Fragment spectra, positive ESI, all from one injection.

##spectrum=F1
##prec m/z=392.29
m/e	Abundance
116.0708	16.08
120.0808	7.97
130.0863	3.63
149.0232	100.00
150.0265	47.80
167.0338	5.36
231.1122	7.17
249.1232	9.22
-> Small ions: 120.0808 C8H10N+, 116.0708 C5H10NO2+. No confident formula. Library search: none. RT = 2.0 min

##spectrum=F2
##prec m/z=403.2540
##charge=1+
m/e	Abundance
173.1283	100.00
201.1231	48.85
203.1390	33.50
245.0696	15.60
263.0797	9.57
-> No confident formula. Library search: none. RT = 2.0 min

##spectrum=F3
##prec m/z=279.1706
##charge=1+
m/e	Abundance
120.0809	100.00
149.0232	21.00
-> Small ions: 120.0809 C8H10N+. No confident formula. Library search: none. RT = 2.1 min

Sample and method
The study covers: Homo sapiens, Felis catus
Acquired on: qExactive
Study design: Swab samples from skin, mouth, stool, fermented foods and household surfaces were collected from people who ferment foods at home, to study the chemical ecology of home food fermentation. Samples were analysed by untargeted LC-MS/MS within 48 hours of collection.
Extract: 70% methanol swab extract
Method: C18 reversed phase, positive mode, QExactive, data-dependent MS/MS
Dataset: Fermentation Festival Samples GNPS
